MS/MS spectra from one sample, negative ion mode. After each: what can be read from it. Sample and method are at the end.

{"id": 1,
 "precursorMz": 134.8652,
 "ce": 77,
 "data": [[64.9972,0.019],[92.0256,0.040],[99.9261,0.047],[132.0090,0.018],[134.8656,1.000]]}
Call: Likely inorganic or metal-containing ion. A better scan would help confirm this. The spectrum may be mixed. Observed at 185 s.

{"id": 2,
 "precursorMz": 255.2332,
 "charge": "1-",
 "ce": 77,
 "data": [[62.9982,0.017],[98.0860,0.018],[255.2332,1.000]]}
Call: Ion formula C16H31O2-; adduct and structure open. A better scan would help confirm this. Observed at 184 s.

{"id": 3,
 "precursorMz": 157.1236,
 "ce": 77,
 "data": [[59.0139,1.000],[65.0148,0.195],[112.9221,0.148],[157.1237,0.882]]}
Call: Likely formula C9H18O2 ([M-H]-, ion C9H17O2-). The spectrum may be mixed. Observed at 182 s.
Peak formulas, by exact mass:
- m/z 59.0139 C2H3O2- (loss of C7H14)
- m/z 157.1237 precursor
Structure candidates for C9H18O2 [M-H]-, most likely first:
- Heptyl acetate, CCCCCCCOC(C)=O (0.28)
- none of these (0.72)

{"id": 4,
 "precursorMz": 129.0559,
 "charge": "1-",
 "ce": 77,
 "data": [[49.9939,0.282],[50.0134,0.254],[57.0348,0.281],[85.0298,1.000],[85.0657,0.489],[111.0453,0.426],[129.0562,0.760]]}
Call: Likely formula C6H10O3 ([M-H]-, ion C6H9O3-). A better scan would help confirm this. The spectrum may be mixed. Observed at 185 s.
Peak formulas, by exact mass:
- m/z 57.0348 C3H5O- (loss of C3H4O2)
- m/z 85.0298 C4H5O2- (loss of C2H4O)
- m/z 85.0657 C5H9O- (loss of CO2)
- m/z 111.0453 C6H7O2- (loss of H2O)
- m/z 129.0562 precursor
Structure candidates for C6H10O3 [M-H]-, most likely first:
- 2-Oxohexanoic acid, CCCCC(=O)C(=O)O (0.10)
- 4-hydroxy-3-methylpent-2-enoic acid, CC(=CC(=O)O)C(C)O (in silico) (0.06)
- none of these (0.84)

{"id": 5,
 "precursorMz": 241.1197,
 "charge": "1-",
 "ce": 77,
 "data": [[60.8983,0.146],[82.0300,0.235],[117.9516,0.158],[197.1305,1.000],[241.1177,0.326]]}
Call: Likely formula C11H18N2O4 ([M-H]-, ion C11H17N2O4-). Observed at 182 s.
Peak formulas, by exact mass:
- m/z 82.0300 C4H4NO-
- m/z 197.1305 C10H17N2O2- (loss of CO2)
- m/z 241.1177 precursor
Structure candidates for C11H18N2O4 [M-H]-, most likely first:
- Pyroglutamylleucine, CC(C)CC(NC(=O)C1CCC(=O)N1)C(=O)O (0.40)
- PyroglutamylIsoleucine, CCC(C)C(NC(=O)C1CCC(=O)N1)C(=O)O (0.03)
- none of these (0.57)

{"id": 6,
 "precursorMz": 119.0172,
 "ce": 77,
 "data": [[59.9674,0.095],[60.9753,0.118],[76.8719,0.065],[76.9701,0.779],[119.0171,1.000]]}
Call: Ion formula probably C4H7O2S-. Observed at 181 s.
Peak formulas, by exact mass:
- m/z 60.9753 CHOS- (loss of C3H6O)
- m/z 76.9701 CHO2S- (loss of C3H6)
- m/z 119.0171 precursor

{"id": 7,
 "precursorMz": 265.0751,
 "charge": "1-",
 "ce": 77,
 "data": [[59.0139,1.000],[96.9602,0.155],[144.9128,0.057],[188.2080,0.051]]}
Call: Likely formula C10H18O6S ([M-H]-, ion C10H17O6S-). Observed at 183 s.
Peak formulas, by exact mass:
- m/z 59.0139 C2H3O2-
- m/z 96.9602 HO4S-

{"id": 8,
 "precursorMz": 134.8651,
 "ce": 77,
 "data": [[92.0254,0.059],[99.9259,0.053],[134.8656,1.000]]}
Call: Likely inorganic or metal-containing ion. A better scan would help confirm this. The spectrum may be mixed. Observed at 181 s.

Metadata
Instrument: Thermo Orbitrap Exploris 240
Sample: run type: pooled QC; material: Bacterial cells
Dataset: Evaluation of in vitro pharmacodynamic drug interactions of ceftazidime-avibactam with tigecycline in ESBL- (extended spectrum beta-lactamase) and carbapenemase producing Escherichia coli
